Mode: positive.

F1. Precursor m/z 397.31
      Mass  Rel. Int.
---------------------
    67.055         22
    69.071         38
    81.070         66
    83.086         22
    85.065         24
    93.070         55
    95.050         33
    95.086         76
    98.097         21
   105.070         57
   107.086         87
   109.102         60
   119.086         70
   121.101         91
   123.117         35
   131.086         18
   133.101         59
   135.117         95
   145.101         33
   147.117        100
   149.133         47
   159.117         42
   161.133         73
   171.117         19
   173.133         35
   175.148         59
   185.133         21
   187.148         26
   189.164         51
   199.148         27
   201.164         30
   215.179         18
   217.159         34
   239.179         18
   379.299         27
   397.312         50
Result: By mass alone: 161.133 C12H17+, 119.086 C9H11+, 107.086 C8H11+, 95.086 C7H11+, 81.070 C6H9+. Retention time: 7.1 min.

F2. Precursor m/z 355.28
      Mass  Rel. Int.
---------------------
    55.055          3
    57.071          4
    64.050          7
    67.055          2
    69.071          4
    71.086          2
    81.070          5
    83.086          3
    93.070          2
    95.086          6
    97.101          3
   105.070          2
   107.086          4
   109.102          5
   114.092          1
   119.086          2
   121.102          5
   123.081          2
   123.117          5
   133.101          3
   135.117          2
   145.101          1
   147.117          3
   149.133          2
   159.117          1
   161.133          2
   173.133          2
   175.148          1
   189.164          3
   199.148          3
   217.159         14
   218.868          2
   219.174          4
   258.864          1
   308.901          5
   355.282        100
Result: By mass alone: 109.102 C8H13+, 107.086 C8H11+, 95.086 C7H11+, 81.070 C6H9+, 57.071 C4H9+. Retention time: 7.1 min.

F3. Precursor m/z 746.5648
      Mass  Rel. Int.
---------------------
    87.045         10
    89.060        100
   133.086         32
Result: By mass alone: 89.060 C4H9O2+, 87.045 C4H7O2+. Retention time: 6.9 min.

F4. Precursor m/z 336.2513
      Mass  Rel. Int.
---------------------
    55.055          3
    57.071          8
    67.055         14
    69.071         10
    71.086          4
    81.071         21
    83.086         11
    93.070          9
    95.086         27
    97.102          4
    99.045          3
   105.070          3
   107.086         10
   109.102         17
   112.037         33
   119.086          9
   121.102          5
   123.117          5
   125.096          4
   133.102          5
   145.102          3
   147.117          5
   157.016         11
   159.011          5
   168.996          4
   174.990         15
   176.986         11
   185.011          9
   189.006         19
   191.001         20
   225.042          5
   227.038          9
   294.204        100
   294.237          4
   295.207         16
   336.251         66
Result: By mass alone: 109.102 C8H13+, 95.086 C7H11+, 83.086 C6H11+, 81.071 C6H9+, 67.055 C5H7+. Retention time: 6.9 min.

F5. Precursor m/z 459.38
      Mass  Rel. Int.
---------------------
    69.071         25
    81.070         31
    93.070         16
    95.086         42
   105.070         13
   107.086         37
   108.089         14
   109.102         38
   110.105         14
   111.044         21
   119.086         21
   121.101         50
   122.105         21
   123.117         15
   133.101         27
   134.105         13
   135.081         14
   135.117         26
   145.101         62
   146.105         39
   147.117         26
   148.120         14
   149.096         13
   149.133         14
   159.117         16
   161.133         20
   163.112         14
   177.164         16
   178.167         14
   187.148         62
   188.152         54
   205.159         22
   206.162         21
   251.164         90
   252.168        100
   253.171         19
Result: By mass alone: 145.101 C11H13+, 109.102 C8H13+, 107.086 C8H11+, 95.086 C7H11+, 81.070 C6H9+. Retention time: 6.8 min.

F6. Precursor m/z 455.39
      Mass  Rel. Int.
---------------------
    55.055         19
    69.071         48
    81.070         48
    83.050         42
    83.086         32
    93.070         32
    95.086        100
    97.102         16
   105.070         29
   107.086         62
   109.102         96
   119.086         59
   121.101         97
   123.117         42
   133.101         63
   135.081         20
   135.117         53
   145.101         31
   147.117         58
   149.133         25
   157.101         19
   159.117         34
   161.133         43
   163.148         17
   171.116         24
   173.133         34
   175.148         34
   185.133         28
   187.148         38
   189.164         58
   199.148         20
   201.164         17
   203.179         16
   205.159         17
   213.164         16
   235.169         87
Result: By mass alone: 119.086 C9H11+, 109.102 C8H13+, 107.086 C8H11+, 95.086 C7H11+, 69.071 C5H9+. Retention time: 6.8 min.

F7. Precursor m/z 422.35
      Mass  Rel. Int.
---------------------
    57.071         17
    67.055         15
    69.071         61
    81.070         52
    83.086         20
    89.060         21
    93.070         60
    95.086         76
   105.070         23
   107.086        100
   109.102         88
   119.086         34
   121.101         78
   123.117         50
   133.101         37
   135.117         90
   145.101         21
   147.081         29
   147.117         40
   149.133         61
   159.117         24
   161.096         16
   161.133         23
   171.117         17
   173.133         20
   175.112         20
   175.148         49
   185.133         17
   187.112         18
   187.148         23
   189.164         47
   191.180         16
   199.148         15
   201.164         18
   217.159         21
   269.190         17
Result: By mass alone: 149.133 C11H17+, 109.102 C8H13+, 107.086 C8H11+, 95.086 C7H11+, 69.071 C5H9+. Retention time: 7.1 min.

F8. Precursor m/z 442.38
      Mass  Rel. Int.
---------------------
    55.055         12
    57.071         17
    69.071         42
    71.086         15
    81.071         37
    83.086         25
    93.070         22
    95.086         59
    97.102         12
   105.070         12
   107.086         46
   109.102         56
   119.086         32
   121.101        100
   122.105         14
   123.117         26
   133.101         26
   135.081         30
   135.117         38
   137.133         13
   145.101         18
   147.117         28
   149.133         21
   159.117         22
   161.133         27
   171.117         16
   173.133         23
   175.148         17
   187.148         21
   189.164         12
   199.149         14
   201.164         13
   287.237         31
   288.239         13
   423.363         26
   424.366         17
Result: By mass alone: 109.102 C8H13+, 107.086 C8H11+, 95.086 C7H11+, 81.071 C6H9+, 69.071 C5H9+. Retention time: 7.1 min.

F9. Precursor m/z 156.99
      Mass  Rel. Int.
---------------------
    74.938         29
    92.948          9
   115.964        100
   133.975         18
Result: Reads as inorganic or metal-containing ion. Estimated probability 0.80. Retention time: 6.8 min.

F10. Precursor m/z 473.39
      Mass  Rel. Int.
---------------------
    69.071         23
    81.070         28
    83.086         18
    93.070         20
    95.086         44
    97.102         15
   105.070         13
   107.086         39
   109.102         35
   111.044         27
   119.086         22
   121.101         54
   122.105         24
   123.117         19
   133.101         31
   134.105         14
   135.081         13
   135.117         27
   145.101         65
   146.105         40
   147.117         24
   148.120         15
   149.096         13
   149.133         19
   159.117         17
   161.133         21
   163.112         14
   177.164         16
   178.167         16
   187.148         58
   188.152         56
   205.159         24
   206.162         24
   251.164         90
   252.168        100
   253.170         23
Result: Tentative composition C31H51O3+. The selected precursor is its M+2 isotope peak. Estimated probability 0.84. Retention time: 7.0 min.

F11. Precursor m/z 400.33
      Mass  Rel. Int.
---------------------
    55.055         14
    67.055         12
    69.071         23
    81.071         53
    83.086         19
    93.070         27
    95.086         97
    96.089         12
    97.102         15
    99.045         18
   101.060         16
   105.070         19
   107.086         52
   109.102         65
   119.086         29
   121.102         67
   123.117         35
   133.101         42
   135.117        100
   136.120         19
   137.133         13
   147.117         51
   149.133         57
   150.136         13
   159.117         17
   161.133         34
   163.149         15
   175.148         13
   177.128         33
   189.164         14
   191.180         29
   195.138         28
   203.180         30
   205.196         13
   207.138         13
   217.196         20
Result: By mass alone: 149.133 C11H17+, 109.102 C8H13+, 107.086 C8H11+, 95.086 C7H11+, 81.071 C6H9+. Retention time: 7.1 min.

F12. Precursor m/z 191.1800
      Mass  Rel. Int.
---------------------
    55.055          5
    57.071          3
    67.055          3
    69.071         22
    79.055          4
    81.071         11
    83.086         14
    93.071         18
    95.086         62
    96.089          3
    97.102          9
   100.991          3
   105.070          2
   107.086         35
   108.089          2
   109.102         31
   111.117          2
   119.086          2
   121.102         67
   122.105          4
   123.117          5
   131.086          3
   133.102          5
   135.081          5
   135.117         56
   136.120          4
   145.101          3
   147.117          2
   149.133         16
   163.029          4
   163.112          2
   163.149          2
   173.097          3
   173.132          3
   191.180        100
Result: By mass alone: 109.102 C8H13+, 107.086 C8H11+, 95.086 C7H11+, 93.071 C7H9+, 69.071 C5H9+. Retention time: 7.0 min.

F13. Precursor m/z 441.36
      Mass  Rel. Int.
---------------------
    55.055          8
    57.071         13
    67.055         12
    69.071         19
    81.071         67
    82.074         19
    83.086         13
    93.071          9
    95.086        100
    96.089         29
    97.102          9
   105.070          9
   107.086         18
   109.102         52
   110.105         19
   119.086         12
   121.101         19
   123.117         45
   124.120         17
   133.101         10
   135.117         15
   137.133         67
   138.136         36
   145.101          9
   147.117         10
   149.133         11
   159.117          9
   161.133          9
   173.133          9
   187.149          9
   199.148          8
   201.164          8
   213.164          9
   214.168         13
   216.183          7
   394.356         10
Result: By mass alone: 137.133 C10H17+, 109.102 C8H13+, 95.086 C7H11+, 81.071 C6H9+, 69.071 C5H9+. Retention time: 6.8 min.

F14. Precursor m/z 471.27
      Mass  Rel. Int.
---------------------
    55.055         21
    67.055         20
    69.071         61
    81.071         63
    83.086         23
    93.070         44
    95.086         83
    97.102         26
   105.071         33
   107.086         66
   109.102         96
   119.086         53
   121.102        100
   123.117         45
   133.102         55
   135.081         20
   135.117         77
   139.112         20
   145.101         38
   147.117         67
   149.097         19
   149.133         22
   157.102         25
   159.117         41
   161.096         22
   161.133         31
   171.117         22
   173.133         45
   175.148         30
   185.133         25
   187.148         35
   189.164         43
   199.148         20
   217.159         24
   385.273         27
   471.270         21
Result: By mass alone: 109.102 C8H13+, 107.086 C8H11+, 95.086 C7H11+, 81.071 C6H9+, 69.071 C5H9+. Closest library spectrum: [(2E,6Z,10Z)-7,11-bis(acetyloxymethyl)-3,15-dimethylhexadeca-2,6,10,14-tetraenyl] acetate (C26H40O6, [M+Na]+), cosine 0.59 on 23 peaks; too weak to name it. Retention time: 6.9 min.

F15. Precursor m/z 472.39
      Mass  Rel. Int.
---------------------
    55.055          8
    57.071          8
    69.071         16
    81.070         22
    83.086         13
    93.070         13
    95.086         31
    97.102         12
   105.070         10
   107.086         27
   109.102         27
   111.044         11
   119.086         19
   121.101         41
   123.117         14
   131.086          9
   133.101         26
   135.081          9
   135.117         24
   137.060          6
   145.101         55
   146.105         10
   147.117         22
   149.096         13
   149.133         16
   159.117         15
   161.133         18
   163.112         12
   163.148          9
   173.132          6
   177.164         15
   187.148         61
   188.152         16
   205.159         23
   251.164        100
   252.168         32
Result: By mass alone: 145.101 C11H13+, 109.102 C8H13+, 107.086 C8H11+, 95.086 C7H11+, 81.070 C6H9+. Retention time: 7.0 min.

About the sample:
Organism: Euphorbiaceae
Instrument: Q-Exactive Plus
Preparation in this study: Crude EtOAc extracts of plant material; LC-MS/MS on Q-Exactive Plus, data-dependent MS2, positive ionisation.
Sample metadata: method: Q-Exactive Plus, ddMS2, positive mode; setting: New Caledonia; material: plant crude extract; extract: ethyl acetate
Data set: New Caledonian Euphorbiaceae part2
